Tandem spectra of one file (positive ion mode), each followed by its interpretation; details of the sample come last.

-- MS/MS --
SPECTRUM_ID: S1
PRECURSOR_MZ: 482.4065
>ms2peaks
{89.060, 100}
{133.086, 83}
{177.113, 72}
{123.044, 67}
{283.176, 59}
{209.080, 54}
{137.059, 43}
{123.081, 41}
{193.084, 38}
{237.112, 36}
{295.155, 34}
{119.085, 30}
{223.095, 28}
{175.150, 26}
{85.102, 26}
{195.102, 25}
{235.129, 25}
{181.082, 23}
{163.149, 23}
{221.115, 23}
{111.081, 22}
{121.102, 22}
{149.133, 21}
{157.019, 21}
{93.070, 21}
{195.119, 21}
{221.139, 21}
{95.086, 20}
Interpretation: Ion formula probably C25H56NO7+. This spectrum alone may not be enough to confirm it. Eluted at 7.7 min.
Possible structures for C25H52O7 [M+NH4]+ (probability): 0.16 CCCCCCCCCCCCCOCCOCCOCCOCCOCCOCCO; 0.03 CCCCCCCCCCCC(C)OCCOCCOCCOCCOCCOCCO (in silico); 0.81 not listed
Peaks: m/z 283.176 C12H27O7+; m/z 195.102 C11H15O3+; m/z 163.149 C12H19+; m/z 149.133 C11H17+; m/z 121.102 C9H13+; m/z 119.085 C9H11+; m/z 111.081 C7H11O+; m/z 95.086 C7H11+; m/z 93.070 C7H9+; m/z 85.102 C6H13+

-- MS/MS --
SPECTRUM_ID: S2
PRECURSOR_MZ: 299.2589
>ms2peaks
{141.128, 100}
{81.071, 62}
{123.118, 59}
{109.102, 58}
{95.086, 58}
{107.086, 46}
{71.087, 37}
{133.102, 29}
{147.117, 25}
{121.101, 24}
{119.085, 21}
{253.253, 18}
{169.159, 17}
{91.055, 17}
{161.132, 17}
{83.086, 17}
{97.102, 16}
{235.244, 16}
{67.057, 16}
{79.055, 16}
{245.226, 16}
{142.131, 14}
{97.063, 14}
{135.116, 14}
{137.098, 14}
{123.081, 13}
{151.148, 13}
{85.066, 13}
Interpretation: Tentatively 10-Oxooctadecanoic acid, CCCCCCCCC(=O)CCCCCCCCC(=O)O (C18H34O3, [M+H]+). Eluted at 7.7 min.
Possible structures for C18H34O3 [M+H]+ (probability): 0.64 10-Oxooctadecanoic acid, CCCCCCCCC(=O)CCCCCCCCC(=O)O; 0.36 not listed
Peaks: m/z 253.253 C17H33O+ (CH2O2 lost); m/z 245.226 C18H29+ (3 H2O lost); m/z 235.244 C17H31+ (CH2O2 + H2O lost); m/z 169.159 C11H21O+; m/z 161.132 C12H17+; m/z 151.148 C11H19+; m/z 147.117 C11H15+; m/z 141.128 C9H17O+; m/z 135.116 C10H15+; m/z 133.102 C10H13+; m/z 123.118 C9H15+; m/z 121.101 C9H13+; m/z 119.085 C9H11+; m/z 109.102 C8H13+; m/z 107.086 C8H11+; m/z 97.102 C7H13+; m/z 95.086 C7H11+; m/z 91.055 C7H7+; m/z 85.066 C5H9O+; m/z 83.086 C6H11+; m/z 79.055 C6H7+; m/z 71.087 C5H11+

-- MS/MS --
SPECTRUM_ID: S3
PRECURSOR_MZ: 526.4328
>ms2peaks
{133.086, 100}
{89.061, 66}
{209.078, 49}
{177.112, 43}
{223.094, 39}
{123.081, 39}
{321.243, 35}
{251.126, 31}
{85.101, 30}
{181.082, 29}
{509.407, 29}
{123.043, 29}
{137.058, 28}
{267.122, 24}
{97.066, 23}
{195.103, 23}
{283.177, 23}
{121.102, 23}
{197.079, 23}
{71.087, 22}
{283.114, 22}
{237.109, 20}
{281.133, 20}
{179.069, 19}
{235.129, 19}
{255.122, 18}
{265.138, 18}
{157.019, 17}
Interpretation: Ion formula probably C27H60NO8+. This spectrum alone may not be enough to confirm it. Eluted at 7.7 min.
Peaks: m/z 509.407 C27H57O8+ (NH3 lost); m/z 283.177 C12H27O7+; m/z 195.103 C11H15O3+; m/z 179.069 C10H11O3+; m/z 121.102 C9H13+; m/z 97.066 C6H9O+; m/z 85.101 C6H13+; m/z 71.087 C5H11+

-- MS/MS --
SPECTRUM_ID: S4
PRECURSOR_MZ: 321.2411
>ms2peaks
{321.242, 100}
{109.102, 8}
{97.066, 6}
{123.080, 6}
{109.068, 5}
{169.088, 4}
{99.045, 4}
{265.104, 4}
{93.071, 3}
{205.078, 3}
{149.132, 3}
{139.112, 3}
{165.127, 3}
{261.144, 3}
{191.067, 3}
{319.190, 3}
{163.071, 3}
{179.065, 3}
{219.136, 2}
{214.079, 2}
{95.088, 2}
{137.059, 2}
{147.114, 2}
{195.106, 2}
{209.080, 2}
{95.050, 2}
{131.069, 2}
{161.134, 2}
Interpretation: Tentatively 10-Oxooctadecanoic acid, CCCCCCCCC(=O)CCCCCCCCC(=O)O (C18H34O3, [M+Na]+). Another ion of the same compound would help confirm this. Eluted at 7.8 min.
Peaks: m/z 321.242 C18H34NaO3+ precursor; m/z 219.136 C12H20NaO2+; m/z 165.127 C11H17O+; m/z 161.134 C12H17+; m/z 149.132 C11H17+; m/z 139.112 C9H15O+; m/z 131.069 C6H11O3+; m/z 109.102 C8H13+; m/z 99.045 C5H7O2+; m/z 97.066 C6H9O+; m/z 95.050 C6H7O+; m/z 93.071 C7H9+

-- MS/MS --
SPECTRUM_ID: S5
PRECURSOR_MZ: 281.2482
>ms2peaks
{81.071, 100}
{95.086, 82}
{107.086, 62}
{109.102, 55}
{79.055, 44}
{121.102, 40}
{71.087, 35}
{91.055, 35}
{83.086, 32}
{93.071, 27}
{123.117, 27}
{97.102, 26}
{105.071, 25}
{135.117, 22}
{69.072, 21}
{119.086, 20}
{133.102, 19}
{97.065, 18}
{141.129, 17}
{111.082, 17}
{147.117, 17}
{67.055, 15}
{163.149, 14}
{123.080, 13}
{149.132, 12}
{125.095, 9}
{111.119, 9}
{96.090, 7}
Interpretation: A weak lead: FA 18:1;O, C18H34O3, [M+H-H2O]+. Eluted at 7.8 min.
Peaks: m/z 163.149 C12H19+; m/z 149.132 C11H17+; m/z 147.117 C11H15+; m/z 141.129 C9H17O+; m/z 135.117 C10H15+; m/z 133.102 C10H13+; m/z 125.095 C8H13O+; m/z 123.117 C9H15+; m/z 121.102 C9H13+; m/z 119.086 C9H11+; m/z 111.082 C7H11O+; m/z 109.102 C8H13+; m/z 107.086 C8H11+; m/z 105.071 C8H9+; m/z 97.102 C7H13+; m/z 97.065 C6H9O+; m/z 95.086 C7H11+; m/z 93.071 C7H9+; m/z 91.055 C7H7+; m/z 83.086 C6H11+; m/z 81.071 C6H9+; m/z 79.055 C6H7+; m/z 71.087 C5H11+; m/z 67.055 C5H7+

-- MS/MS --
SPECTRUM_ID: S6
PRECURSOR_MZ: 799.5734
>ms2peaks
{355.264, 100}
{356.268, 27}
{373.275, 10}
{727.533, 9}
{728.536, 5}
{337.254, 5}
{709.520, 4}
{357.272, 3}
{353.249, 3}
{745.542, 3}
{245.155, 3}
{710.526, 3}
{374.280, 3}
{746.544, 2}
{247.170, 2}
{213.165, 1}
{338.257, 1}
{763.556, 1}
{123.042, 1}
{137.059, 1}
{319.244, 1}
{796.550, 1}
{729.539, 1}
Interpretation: Tentatively CC(CCC(=O)OC1CCC2(C)C(C1)CC(O)C1C2CC(O)C2(C)C(C(C)CCC(=O)O)CCC12)C1CCC2C3C(O)CC4CC(O)CCC4(C)C3CC(O)C12C or a related isomer (C48H78O9, [M+H]+). Eluted at 7.8 min.
Possible structures for C48H78O9 [M+H]+ (probability): 0.22 CC(CCC(=O)OC1CCC2(C)C(C1)CC(O)C1C2CC(O)C2(C)C(C(C)CCC(=O)O)CCC12)C1CCC2C3C(O)CC4CC(O)CCC4(C)C3CC(O)C12C; 0.22 CC(CCC(=O)OC(=O)CCC(C)C1CCC2C3C(O)CC4CC(O)CCC4(C)C3CC(O)C12C)C1CCC2C3C(O)CC4CC(O)CCC4(C)C3CC(O)C12C; 0.56 not listed
Peaks: m/z 727.533 C48H71O5+ (H8O4 lost); m/z 709.520 C48H69O4+ (H10O5 lost); m/z 373.275 C24H37O3+; m/z 355.264 C24H35O2+; m/z 337.254 C24H33O+

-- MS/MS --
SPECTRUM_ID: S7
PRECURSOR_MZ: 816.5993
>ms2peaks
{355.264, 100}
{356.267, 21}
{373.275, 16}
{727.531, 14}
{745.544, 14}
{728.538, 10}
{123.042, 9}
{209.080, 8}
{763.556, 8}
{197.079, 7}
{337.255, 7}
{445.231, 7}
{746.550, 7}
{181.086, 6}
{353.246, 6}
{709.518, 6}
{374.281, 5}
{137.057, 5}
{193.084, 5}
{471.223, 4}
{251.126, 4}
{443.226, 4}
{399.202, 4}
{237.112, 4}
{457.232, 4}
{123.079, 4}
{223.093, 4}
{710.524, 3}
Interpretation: Ion formula probably C48H82NO9+. Eluted at 7.8 min.
Possible structures for C48H78O9 [M+NH4]+ (probability): 0.45 CC(CCC(=O)OC1CCC2(C)C(C1)CC(O)C1C2CC(O)C2(C)C(C(C)CCC(=O)O)CCC12)C1CCC2C3C(O)CC4CC(O)CCC4(C)C3CC(O)C12C; 0.09 CC(CCC(=O)OC(=O)CCC(C)C1CCC2C3C(O)CC4CC(O)CCC4(C)C3CC(O)C12C)C1CCC2C3C(O)CC4CC(O)CCC4(C)C3CC(O)C12C; 0.06 CC(CCC(=O)O)C1CCC2C3C(O)CC4CCCC(C5CC(O)CC6CC(O)C7C8CCC(C(C)CCC(=O)O)C8(C)C(O)CC7C65C)C4(C)C3CC(O)C12C; 0.40 not listed
Peaks: m/z 763.556 C48H75O7+ (2 H2O + NH3 lost); m/z 745.544 C48H73O6+ (H9NO3 lost); m/z 727.531 C48H71O5+ (H11NO4 lost); m/z 373.275 C24H37O3+; m/z 355.264 C24H35O2+; m/z 353.246 C24H33O2+; m/z 337.255 C24H33O+; m/z 181.086 C10H13O3+

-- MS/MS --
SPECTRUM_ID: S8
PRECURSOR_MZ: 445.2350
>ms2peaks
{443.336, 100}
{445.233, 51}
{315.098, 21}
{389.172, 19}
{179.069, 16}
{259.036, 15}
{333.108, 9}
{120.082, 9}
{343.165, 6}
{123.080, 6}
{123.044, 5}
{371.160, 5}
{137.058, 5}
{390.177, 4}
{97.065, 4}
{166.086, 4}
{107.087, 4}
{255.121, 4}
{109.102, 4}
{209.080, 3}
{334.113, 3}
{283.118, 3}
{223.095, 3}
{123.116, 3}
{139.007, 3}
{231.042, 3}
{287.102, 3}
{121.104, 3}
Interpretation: Ion C20H39NaO7P+, likely [M+Na]+ of C20H39O7P; structure open. Eluted at 7.9 min.

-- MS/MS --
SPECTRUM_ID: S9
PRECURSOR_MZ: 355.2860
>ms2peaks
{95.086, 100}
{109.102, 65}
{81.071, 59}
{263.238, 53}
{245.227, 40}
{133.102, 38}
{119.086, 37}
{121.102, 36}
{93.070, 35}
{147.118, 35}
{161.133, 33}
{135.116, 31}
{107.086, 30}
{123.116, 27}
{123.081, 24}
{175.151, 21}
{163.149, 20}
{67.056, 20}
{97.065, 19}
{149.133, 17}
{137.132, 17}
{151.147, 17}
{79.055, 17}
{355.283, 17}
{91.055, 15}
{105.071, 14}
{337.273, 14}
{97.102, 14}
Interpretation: Ion C21H39O4+, likely [M+H]+ of C21H38O4; structure open. Eluted at 8.0 min.
Peaks: m/z 355.283 C21H39O4+ precursor; m/z 337.273 C21H37O3+ (H2O lost); m/z 263.238 C18H31O+ (C3H8O3 lost); m/z 245.227 C18H29+; m/z 163.149 C12H19+; m/z 161.133 C12H17+; m/z 151.147 C11H19+; m/z 149.133 C11H17+; m/z 147.118 C11H15+; m/z 137.132 C10H17+; m/z 135.116 C10H15+; m/z 133.102 C10H13+; m/z 123.116 C9H15+; m/z 121.102 C9H13+; m/z 119.086 C9H11+; m/z 109.102 C8H13+; m/z 107.086 C8H11+; m/z 105.071 C8H9+; m/z 97.102 C7H13+; m/z 97.065 C6H9O+; m/z 95.086 C7H11+; m/z 93.070 C7H9+; m/z 91.055 C7H7+; m/z 81.071 C6H9+; m/z 79.055 C6H7+; m/z 67.056 C5H7+

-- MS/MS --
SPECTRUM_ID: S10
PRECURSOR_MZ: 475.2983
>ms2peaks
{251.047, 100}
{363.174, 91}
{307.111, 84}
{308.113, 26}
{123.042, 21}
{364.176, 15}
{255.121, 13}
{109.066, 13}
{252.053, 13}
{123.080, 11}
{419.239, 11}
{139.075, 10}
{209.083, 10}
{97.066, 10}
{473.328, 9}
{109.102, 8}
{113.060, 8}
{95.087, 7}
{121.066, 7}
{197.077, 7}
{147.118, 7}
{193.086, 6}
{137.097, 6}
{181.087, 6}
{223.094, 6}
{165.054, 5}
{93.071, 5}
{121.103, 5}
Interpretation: Tentatively bis(2,4-ditert-butylphenyl) hydrogen phosphate, CC(C)(C)c1ccc(OP(=O)(O)Oc2ccc(C(C)(C)C)cc2C(C)(C)C)c(C(C)(C)C)c1 (C28H43O4P, [M+H]+). Eluted at 8.4 min.
Possible structures for C28H43O4P [M+H]+ (probability): 0.66 bis(2,4-ditert-butylphenyl) hydrogen phosphate, CC(C)(C)c1ccc(OP(=O)(O)Oc2ccc(C(C)(C)C)cc2C(C)(C)C)c(C(C)(C)C)c1; 0.34 not listed
Peaks: m/z 363.174 C20H28O4P+; m/z 307.111 C16H20O4P+; m/z 147.118 C11H15+; m/z 137.097 C9H13O+; m/z 121.103 C9H13+; m/z 121.066 C8H9O+; m/z 109.102 C8H13+; m/z 109.066 C7H9O+; m/z 97.066 C6H9O+; m/z 93.071 C7H9+

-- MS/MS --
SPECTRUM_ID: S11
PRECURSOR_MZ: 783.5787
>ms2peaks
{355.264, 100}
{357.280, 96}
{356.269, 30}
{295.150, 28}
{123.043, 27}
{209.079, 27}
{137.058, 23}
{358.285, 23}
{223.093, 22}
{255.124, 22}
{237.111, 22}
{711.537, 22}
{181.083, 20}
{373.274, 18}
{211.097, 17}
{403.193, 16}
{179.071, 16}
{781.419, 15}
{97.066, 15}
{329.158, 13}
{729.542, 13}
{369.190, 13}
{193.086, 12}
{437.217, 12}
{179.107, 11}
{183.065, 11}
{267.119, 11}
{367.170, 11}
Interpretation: Tentatively CC(CCC(=O)O)C1CCC2C3C(O)CC4CC(OC(=O)CCC(C)C5CCC6C7C(O)CC8CC(O)CCC8(C)C7CC(O)C56C)CCC4(C)C3CCC12C or a related isomer (C48H78O8, [M+H]+). This scan alone may not settle the call. Eluted at 8.7 min.
Possible structures for C48H78O8 [M+H]+ (probability): 0.31 CC(CCC(=O)O)C1CCC2C3C(O)CC4CC(OC(=O)CCC(C)C5CCC6C7C(O)CC8CC(O)CCC8(C)C7CC(O)C56C)CCC4(C)C3CCC12C; 0.08 CC(CCC(=O)OC1CCC2(C)C(C1)CC(O)C1C2CC(O)C2(C)C(C(C)CCC(=O)O)CCC12)C1CCC2C3CCC4CC(O)CCC4(C)C3CC(O)C12C; 0.05 CC(CCC(=O)OC1CCC2(C)C(C1)CC(O)C1C2CC(O)C2(C)C(C(C)CCC(=O)O)CCC12)C1CCC2C3C(O)CC4CC(O)CCC4(C)C3CCC12C; 0.56 not listed
Peaks: m/z 729.542 C48H73O5+ (3 H2O lost); m/z 711.537 C48H71O4+ (H8O4 lost); m/z 437.217 C23H33O8+; m/z 403.193 C26H27O4+; m/z 373.274 C24H37O3+; m/z 369.190 C19H29O7+; m/z 367.170 C26H23O2+; m/z 357.280 C24H37O2+; m/z 355.264 C24H35O2+; m/z 329.158 C16H25O7+; m/z 295.150 C23H19+; m/z 267.119 C21H15+; m/z 255.124 C13H19O5+; m/z 237.111 C13H17O4+; m/z 211.097 C11H15O4+; m/z 193.086 C11H13O3+; m/z 183.065 C9H11O4+; m/z 179.107 C11H15O2+; m/z 179.071 C10H11O3+

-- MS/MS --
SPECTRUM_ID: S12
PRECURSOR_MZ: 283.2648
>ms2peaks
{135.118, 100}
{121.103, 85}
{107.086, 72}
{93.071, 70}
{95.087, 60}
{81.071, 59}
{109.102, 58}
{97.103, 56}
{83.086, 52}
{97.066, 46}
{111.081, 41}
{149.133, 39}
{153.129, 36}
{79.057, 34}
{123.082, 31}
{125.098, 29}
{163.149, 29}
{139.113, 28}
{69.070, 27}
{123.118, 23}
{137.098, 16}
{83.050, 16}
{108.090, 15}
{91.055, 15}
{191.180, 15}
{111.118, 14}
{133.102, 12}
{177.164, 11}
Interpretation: Ion C18H35O2+, likely [M+H]+ of C18H34O2; structure open. Eluted at 8.9 min.
Peaks: m/z 153.129 C10H17O+; m/z 149.133 C11H17+; m/z 139.113 C9H15O+; m/z 137.098 C9H13O+; m/z 135.118 C10H15+; m/z 133.102 C10H13+; m/z 125.098 C8H13O+; m/z 123.118 C9H15+; m/z 111.118 C8H15+; m/z 111.081 C7H11O+; m/z 109.102 C8H13+; m/z 107.086 C8H11+; m/z 97.103 C7H13+; m/z 97.066 C6H9O+; m/z 95.087 C7H11+; m/z 93.071 C7H9+; m/z 91.055 C7H7+; m/z 83.086 C6H11+; m/z 83.050 C5H7O+; m/z 81.071 C6H9+; m/z 69.070 C5H9+

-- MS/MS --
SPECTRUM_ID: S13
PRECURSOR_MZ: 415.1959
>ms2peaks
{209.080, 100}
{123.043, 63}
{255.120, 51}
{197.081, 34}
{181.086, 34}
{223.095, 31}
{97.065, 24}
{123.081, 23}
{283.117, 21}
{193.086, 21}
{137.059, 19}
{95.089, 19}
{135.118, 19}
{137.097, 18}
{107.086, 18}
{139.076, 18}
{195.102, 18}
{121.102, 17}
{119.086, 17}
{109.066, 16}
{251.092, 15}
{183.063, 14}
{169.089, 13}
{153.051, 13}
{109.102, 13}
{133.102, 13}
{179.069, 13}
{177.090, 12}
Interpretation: Ion formula probably C19H28N4NaO5+. This spectrum alone may not be enough to confirm it. Eluted at 8.9 min.
Peaks: m/z 283.117 C13H16N4NaO2+; m/z 195.102 C11H15O3+; m/z 193.086 C11H13O3+; m/z 181.086 C10H13O3+; m/z 179.069 C8H12NaO3+; m/z 177.090 C11H13O2+; m/z 153.051 C3H9N2O5+; m/z 139.076 C8H11O2+; m/z 137.097 C9H13O+; m/z 135.118 C10H15+; m/z 133.102 C10H13+; m/z 121.102 C9H13+; m/z 119.086 C9H11+; m/z 109.102 C8H13+; m/z 109.066 C7H9O+; m/z 107.086 C8H11+; m/z 97.065 C6H9O+

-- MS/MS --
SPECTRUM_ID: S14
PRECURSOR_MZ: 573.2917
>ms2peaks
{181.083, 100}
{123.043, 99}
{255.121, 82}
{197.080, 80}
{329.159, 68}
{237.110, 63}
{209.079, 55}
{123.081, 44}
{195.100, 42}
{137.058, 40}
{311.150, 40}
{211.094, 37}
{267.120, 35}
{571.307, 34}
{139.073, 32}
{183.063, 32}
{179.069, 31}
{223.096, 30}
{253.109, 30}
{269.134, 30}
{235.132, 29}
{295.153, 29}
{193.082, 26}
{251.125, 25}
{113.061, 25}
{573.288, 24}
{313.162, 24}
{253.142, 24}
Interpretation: By mass alone: 113.061 C6H9O2+. Formula: undetermined. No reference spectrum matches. Eluted at 8.9 min.

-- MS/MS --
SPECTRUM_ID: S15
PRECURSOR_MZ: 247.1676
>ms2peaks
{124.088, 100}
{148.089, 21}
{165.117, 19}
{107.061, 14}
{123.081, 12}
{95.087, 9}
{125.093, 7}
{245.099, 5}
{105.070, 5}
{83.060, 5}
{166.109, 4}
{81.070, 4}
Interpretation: Ion formula probably C12H19N6+. Eluted at 9.3 min.
Peaks: m/z 166.109 C7H12N5+ (C5H7N lost); m/z 124.088 C6H10N3+; m/z 107.061 C6H7N2+; m/z 105.070 C8H9+; m/z 83.060 C4H7N2+; m/z 81.070 C6H9+

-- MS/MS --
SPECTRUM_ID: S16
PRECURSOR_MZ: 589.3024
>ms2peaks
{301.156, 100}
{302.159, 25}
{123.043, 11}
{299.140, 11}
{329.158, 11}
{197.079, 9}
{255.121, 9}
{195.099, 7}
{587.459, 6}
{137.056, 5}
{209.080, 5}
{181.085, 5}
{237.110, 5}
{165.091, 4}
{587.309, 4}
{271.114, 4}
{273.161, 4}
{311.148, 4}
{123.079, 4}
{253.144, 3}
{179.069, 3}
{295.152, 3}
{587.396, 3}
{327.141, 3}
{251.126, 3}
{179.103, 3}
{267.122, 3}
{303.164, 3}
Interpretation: Ion C33H41N4O6+, likely [M+H]+ of C33H40N4O6; structure open. This scan alone may not settle the call. Eluted at 9.5 min.
Possible structures for C33H40N4O6 [M+H]+ (probability): 0.18 CCC1=C(C)C(=Cc2[nH]c(Cc3[nH]c(C=C4NC(=O)C(CC)=C4C)c(C)c3CCC(=O)O)c(CCC(=O)O)c2C)NC1=O; 0.14 CCC1=C(C)C(=Cc2[nH]c(Cc3[nH]c(C=C4NC(=O)C(C)=C4CC)c(C)c3CCC(=O)O)c(CCC(=O)O)c2C)NC1=O; 0.05 CCC1=C(C)C(=O)N=C1Cc1[nH]c(Cc2[nH]c(CC3=NC(=O)C(C)=C3CC)c(C)c2CCC(=O)O)c(CCC(=O)O)c1C; 0.03 CCC1=C(C)C(=O)NC1=Cc1[nH]c(Cc2[nH]c(CC3=NC(=O)C(C)=C3CC)c(CCC(=O)O)c2C)c(C)c1CCC(=O)O; 0.60 not listed
Peaks: m/z 301.156 C17H21N2O3+; m/z 299.140 C17H19N2O3+; m/z 271.114 C20H15O+; m/z 237.110 C8H17N2O6+; m/z 197.079 C5H13N2O6+; m/z 195.099 C6H15N2O5+; m/z 165.091 C10H13O2+

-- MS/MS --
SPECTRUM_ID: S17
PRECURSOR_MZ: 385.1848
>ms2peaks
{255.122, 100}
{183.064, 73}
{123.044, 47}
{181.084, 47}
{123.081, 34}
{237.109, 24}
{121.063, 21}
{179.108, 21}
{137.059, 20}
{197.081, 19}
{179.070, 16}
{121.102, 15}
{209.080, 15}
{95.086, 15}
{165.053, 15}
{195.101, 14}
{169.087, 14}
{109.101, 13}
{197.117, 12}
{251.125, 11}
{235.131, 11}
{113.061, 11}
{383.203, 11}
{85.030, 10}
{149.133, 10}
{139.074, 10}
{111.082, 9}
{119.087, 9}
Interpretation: By mass alone: 149.133 C11H17+, 121.102 C9H13+, 119.087 C9H11+, 113.061 C6H9O2+, 109.101 C8H13+, 95.086 C7H11+. Ranked ion formulas (unconfirmed): C17H30NaO8+ (score 0.09, explains 100%). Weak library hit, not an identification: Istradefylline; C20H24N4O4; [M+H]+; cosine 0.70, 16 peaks. Eluted at 9.5 min.

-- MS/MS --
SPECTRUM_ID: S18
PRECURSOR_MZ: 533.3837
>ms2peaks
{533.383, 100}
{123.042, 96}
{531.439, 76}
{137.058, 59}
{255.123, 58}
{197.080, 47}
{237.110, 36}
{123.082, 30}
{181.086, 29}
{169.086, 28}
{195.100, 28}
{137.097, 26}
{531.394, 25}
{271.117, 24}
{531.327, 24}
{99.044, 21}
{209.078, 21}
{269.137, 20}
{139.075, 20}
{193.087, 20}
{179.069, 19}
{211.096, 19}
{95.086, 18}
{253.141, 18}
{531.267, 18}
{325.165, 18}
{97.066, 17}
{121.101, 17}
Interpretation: By mass alone: 137.097 C9H13O+, 121.101 C9H13+, 97.066 C6H9O+, 95.086 C7H11+. Formula: undetermined. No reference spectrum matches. Eluted at 9.6 min.

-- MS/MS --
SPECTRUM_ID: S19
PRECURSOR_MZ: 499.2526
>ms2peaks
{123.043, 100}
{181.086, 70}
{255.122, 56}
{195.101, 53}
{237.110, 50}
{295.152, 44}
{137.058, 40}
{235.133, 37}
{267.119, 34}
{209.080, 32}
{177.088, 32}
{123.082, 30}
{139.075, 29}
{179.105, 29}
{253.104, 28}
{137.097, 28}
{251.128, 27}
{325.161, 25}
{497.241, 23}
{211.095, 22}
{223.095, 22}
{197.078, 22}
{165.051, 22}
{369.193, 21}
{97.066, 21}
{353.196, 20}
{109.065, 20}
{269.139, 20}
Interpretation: Losses from the precursor: C6H10O4 to 353.196. Ranked ion formulas (unconfirmed): C23H40NaO10+ (score 0.15, explains 100%). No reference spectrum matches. Eluted at 9.7 min.

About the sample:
Organism: Homo sapiens
Mass spectrometer: maXis
Preparation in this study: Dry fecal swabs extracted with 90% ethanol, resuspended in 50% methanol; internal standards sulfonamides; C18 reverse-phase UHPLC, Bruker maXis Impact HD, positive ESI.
Material: feces (swab extract)
Method: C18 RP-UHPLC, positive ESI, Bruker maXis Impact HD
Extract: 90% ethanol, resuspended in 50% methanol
Study: feeding study
